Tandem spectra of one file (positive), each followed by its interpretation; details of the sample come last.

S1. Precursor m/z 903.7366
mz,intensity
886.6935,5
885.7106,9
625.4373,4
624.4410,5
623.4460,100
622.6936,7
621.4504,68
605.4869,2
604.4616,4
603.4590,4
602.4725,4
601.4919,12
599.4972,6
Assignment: Composition C57H100NaO6+; not identified further. A better scan would help confirm this. RT 1634 s.

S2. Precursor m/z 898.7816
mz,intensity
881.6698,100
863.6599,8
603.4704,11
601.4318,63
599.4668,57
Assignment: Best ion formula, uncertain: C57H104NO6+. RT 1635 s.

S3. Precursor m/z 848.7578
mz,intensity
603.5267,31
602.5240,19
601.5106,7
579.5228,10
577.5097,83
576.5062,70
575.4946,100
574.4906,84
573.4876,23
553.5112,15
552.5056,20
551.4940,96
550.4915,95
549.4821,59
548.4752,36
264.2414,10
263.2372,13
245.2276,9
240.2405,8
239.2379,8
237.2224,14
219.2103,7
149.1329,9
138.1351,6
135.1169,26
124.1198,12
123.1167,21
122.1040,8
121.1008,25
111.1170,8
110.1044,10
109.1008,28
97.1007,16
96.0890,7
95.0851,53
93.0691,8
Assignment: Composition C53H100NO6+; not identified further. What was isolated is the M+2 isotope of that ion. RT 1635 s.

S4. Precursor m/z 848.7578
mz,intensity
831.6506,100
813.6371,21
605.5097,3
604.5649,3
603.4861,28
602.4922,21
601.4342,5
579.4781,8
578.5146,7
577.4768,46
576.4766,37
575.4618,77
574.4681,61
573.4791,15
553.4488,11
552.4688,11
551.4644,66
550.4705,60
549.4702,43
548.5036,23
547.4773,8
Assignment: Composition C53H100NO6+; not identified further. What was isolated is the M+2 isotope of that ion. RT 1635 s.

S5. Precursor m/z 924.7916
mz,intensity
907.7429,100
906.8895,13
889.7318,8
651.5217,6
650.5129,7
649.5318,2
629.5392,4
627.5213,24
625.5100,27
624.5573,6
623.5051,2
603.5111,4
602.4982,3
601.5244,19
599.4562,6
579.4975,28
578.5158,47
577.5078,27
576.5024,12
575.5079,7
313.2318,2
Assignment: Best ion formula, uncertain: C59H104NO6+. What was isolated is the M+2 isotope of that ion. RT 1637 s.

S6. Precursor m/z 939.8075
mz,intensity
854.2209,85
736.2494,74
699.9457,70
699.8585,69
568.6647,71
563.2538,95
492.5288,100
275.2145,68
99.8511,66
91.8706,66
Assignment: Best ion formula, uncertain: C59H107N2O6+. This ion alone may not settle the call. RT 1637 s.

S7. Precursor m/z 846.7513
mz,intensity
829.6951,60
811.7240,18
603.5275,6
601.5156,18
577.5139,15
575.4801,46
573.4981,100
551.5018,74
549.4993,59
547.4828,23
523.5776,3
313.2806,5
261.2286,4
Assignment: Composition C53H100NO6+; not identified further. RT 1639 s.

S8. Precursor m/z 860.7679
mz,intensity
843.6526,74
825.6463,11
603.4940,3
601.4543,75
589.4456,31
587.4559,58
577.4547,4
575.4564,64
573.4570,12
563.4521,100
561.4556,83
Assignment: Best ion formula, uncertain: C54H102NO6+. Much of the strong signal is not assigned to this ion. RT 1642 s.

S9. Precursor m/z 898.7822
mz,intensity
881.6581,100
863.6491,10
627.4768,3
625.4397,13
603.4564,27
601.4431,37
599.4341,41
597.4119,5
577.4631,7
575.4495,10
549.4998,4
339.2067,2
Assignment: Best ion formula, uncertain: C57H104NO6+. Much of the strong signal is not assigned to this ion. RT 1644 s.

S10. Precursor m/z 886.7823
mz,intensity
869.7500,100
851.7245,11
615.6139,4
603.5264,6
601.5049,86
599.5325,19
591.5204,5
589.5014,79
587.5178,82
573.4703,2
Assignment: Best ion formula, uncertain: C56H104NO6+. RT 1644 s.

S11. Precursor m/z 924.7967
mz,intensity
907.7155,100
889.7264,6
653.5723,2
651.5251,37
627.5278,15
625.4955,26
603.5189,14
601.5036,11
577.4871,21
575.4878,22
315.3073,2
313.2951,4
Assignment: Best ion formula, uncertain: C59H106NO6+. A better scan would help confirm this. Much of the strong signal is not assigned to this ion. RT 1645 s.

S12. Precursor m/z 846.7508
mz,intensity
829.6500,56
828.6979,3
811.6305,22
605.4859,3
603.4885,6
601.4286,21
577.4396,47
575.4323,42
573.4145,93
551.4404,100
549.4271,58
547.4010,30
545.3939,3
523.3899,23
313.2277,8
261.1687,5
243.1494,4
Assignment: Composition C53H100NO6+; not identified further. A better scan would help confirm this. Much of the strong signal is not assigned to this ion. RT 1648 s.

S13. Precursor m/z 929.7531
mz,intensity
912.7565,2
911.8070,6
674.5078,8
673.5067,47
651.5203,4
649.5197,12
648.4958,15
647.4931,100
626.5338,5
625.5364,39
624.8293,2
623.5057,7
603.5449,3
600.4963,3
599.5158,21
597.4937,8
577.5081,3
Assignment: Composition C59H102NaO6+; not identified further. A better scan would help confirm this. RT 1649 s.

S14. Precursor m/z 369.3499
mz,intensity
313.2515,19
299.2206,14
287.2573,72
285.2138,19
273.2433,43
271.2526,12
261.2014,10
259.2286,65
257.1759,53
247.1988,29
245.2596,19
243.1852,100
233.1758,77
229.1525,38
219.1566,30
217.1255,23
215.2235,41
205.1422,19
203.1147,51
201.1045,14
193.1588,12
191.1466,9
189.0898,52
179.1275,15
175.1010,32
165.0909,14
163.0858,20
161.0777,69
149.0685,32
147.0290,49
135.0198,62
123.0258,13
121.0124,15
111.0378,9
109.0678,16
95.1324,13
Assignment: Composition C27H45+; not identified further. A better scan would help confirm this. Much of the strong signal is not assigned to this ion. RT 1650 s.

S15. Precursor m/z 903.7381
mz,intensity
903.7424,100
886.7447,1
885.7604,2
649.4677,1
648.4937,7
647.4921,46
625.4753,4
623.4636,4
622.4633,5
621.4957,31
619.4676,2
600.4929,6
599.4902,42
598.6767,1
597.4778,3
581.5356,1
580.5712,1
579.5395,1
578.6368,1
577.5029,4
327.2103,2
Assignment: Composition C57H100NaO6+; not identified further. A better scan would help confirm this. Much of the strong signal is not assigned to this ion. RT 1651 s.

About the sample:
MS platform: LTQ Velos ETD
Method: LC-MS/MS lipidomics positive mode
Run type: pooled QC
Project: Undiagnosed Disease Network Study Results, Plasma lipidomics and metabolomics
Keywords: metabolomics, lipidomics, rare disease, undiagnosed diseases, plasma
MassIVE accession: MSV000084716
